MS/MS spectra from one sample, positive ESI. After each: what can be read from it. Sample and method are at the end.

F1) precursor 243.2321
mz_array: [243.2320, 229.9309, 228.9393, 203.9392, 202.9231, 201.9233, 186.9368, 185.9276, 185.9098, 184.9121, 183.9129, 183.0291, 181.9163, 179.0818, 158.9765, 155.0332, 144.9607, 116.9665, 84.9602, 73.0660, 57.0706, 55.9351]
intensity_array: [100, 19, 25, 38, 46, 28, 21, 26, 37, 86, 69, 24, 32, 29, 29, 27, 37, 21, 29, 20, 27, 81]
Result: Reads as inorganic or metal-containing ion. The spectrum may be mixed. It comes off at 237 s. Collision energy 40.

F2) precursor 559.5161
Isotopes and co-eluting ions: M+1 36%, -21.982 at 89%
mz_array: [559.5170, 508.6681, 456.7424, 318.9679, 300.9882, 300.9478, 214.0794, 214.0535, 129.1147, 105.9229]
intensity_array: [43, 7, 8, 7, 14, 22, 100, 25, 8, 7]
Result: The ion is C34H68N2NaO2+. This ion alone may not settle the call. It comes off at 237 s. Collision energy 40.

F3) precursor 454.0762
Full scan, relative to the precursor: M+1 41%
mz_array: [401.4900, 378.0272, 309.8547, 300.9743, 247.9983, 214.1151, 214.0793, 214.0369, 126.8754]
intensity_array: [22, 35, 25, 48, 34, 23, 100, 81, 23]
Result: No confident match or formula. It comes off at 237 s. Collision energy 40.

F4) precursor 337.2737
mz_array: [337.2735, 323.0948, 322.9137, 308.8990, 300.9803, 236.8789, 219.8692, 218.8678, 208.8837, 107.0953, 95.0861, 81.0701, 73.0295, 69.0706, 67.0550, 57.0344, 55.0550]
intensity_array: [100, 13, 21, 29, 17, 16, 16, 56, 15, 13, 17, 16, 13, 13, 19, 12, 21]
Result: The ion is C21H37O3+. This scan alone may not settle the call. The spectrum may be mixed. It comes off at 238 s. Collision energy 40.

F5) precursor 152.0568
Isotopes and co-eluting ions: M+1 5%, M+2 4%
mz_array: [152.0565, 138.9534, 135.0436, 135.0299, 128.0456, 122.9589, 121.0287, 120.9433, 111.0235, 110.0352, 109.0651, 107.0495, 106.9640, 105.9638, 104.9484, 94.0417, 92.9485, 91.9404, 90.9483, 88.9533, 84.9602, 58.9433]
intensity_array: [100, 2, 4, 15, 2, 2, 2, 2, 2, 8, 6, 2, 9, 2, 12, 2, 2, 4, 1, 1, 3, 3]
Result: The ion is C5H6N5O+. It comes off at 238 s. Collision energy 40.

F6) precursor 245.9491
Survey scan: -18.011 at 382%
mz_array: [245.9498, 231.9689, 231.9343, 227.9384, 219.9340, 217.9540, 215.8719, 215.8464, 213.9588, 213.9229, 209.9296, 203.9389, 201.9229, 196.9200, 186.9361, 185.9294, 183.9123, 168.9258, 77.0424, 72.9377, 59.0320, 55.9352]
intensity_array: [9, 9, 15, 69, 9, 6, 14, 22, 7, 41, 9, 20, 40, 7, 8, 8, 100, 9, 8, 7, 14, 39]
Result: Reads as inorganic or metal-containing ion. It comes off at 238 s. Collision energy 40.

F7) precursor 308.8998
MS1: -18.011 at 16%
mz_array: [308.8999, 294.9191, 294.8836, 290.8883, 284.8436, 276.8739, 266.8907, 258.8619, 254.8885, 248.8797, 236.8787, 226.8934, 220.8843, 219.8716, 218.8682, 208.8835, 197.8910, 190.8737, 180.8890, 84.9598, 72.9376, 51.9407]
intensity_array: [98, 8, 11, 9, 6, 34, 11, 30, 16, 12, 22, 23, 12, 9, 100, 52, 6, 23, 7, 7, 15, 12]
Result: Reads as inorganic or metal-containing ion. It comes off at 238 s. Collision energy 40.

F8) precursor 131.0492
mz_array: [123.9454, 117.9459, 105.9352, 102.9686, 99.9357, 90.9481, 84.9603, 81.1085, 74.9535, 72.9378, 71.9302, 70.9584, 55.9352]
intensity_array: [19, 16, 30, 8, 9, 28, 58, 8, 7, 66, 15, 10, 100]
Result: Reads as inorganic or metal-containing ion. The spectrum may be mixed. It comes off at 238 s. Collision energy 40.

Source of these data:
Species: Triticum aestivum
Acquired on: Thermo Q Exactive HF-X Orbitrap
Extract: 80% methanol
Material: grain
Method: positive polarity, C18
Strain: Zhengmai 7698
Run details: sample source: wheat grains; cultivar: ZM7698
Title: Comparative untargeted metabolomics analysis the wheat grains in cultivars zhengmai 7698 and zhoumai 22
